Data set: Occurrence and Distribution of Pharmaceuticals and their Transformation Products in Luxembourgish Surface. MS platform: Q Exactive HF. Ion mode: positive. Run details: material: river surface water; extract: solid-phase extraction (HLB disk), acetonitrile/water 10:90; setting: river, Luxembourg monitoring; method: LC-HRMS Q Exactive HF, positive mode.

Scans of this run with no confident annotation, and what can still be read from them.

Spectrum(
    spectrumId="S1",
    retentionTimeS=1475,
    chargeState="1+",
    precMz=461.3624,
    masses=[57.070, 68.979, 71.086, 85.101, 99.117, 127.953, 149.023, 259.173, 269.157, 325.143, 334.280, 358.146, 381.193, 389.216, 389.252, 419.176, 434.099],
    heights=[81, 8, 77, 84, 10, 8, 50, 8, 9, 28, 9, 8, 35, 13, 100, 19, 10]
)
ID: Ion formula C29H49O4+; adduct and structure open.
Peaks: 57.070 = C4H9+ | 71.086 = C5H11+ | 85.101 = C6H13+ | 99.117 = C7H15+ | 149.023 = C8H5O3+

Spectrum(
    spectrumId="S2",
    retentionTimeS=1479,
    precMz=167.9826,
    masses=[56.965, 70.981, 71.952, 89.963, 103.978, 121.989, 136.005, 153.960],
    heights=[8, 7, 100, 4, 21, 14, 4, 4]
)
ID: Reads as inorganic or metal-containing ion.

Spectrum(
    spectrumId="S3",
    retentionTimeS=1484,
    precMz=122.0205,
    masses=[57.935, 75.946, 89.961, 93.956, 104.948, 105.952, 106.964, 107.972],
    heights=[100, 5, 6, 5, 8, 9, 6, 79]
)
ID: Reads as inorganic or metal-containing ion.

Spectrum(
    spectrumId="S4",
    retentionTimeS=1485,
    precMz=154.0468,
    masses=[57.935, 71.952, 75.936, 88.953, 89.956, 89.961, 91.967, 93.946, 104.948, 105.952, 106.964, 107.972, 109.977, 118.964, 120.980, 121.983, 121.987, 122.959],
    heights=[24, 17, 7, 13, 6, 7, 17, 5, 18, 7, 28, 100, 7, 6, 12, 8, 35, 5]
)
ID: Reads as inorganic or metal-containing ion.

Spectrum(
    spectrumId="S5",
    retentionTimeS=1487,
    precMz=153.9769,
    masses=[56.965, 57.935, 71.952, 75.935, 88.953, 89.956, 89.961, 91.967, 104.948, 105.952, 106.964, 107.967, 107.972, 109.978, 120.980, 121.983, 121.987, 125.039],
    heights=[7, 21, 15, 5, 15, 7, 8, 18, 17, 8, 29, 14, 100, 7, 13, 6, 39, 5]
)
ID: Reads as inorganic or metal-containing ion.

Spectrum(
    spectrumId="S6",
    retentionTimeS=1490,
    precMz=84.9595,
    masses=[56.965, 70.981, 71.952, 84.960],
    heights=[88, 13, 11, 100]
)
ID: Reads as inorganic or metal-containing ion.

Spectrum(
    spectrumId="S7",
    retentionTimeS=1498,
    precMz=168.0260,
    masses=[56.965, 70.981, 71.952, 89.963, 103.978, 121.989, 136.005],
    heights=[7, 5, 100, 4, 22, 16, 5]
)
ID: Reads as inorganic or metal-containing ion.

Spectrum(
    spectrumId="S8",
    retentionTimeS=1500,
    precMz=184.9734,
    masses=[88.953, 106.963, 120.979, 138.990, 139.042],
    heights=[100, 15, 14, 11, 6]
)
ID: Reads as inorganic or metal-containing ion.

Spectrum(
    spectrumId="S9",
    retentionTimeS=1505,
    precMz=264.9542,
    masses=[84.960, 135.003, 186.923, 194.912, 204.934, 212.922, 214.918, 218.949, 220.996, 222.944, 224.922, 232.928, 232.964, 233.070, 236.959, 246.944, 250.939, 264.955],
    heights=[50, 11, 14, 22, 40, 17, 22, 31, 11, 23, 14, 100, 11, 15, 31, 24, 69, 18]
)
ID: Reads as inorganic or metal-containing ion.

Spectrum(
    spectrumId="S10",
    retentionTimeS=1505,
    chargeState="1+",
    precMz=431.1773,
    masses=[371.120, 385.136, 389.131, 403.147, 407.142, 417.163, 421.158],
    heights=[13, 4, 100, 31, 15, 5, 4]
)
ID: Mass differences fit C2H4 to 403.147, C3H6 to 389.131. Ranked ion formulas (unconfirmed): C17H27N4O9+ (score 0.46, explains 77%); C27H28O3P+ (score 0.15, explains 77%). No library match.

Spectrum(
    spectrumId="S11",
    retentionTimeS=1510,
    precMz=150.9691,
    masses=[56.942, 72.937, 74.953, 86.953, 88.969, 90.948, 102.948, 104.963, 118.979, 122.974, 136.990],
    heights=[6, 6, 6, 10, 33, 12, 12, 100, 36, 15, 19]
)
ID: Reads as inorganic or metal-containing ion.

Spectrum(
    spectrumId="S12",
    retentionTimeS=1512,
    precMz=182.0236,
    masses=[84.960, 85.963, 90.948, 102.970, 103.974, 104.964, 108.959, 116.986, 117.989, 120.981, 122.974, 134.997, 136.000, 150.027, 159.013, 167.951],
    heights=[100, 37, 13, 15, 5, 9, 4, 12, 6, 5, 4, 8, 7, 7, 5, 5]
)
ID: Reads as inorganic or metal-containing ion.

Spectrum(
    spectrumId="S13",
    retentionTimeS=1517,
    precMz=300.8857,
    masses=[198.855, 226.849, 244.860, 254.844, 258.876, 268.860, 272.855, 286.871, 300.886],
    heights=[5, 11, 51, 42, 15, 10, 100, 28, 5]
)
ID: Reads as inorganic or metal-containing ion.

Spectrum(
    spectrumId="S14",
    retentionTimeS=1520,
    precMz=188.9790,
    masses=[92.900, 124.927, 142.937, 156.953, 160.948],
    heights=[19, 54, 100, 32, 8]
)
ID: Reads as inorganic or metal-containing ion.

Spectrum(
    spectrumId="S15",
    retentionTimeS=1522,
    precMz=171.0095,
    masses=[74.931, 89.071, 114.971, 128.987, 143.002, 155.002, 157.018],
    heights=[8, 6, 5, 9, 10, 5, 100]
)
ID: Likely calcium adduct ion: CaC3H12O3Cl+. This scan alone may not settle the call.

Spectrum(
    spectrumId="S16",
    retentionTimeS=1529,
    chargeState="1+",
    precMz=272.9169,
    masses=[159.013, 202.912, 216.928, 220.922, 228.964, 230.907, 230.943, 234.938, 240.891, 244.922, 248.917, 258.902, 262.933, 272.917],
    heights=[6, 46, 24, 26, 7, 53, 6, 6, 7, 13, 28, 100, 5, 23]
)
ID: Reads as inorganic or metal-containing ion.

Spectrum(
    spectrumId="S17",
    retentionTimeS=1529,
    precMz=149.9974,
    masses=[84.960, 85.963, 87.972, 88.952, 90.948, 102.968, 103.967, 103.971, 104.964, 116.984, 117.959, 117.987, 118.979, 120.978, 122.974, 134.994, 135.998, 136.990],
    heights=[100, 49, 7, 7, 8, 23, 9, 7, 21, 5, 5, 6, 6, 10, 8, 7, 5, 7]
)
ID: Reads as inorganic or metal-containing ion.

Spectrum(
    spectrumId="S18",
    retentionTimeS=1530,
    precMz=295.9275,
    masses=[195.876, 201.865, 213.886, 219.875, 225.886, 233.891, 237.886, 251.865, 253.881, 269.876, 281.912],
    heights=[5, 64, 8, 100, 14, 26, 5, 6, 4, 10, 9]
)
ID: Reads as inorganic or metal-containing ion.

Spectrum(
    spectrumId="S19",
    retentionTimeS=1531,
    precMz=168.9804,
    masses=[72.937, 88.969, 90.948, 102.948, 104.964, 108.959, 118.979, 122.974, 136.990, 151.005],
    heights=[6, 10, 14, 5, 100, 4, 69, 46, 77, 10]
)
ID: Reads as inorganic or metal-containing ion.

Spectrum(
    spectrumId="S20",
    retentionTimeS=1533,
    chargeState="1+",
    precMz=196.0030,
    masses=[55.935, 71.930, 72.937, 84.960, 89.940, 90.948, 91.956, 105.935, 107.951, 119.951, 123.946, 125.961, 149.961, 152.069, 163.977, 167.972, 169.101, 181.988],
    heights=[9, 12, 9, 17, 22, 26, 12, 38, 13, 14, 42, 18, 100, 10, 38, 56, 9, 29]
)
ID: Likely iron adduct ion: FeC4H12O5+.

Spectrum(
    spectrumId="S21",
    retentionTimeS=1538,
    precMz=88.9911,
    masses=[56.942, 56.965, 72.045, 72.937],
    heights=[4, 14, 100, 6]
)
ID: Mass differences fit CH4O to 56.965. No formula scored well. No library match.

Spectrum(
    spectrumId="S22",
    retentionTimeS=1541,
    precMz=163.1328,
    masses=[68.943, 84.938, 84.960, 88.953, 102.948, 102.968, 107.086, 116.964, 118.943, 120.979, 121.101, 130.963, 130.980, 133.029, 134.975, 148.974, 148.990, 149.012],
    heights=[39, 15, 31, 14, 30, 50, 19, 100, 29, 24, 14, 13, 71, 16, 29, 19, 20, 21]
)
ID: Tentative composition C8H19O3+. The call may need more than this one scan.

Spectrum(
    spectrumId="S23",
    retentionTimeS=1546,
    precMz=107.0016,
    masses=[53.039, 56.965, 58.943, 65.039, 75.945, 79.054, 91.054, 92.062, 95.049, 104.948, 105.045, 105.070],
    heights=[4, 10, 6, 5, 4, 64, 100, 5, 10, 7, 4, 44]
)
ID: No formula scored well. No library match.

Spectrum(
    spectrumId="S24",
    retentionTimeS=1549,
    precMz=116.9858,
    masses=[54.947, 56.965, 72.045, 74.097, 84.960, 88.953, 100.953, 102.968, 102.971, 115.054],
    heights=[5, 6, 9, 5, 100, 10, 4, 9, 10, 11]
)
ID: Reads as inorganic or metal-containing ion.

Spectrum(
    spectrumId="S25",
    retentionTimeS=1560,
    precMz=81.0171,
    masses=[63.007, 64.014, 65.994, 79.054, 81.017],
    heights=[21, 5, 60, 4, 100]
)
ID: Mass differences fit H2O to 63.007. No formula scored well. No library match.
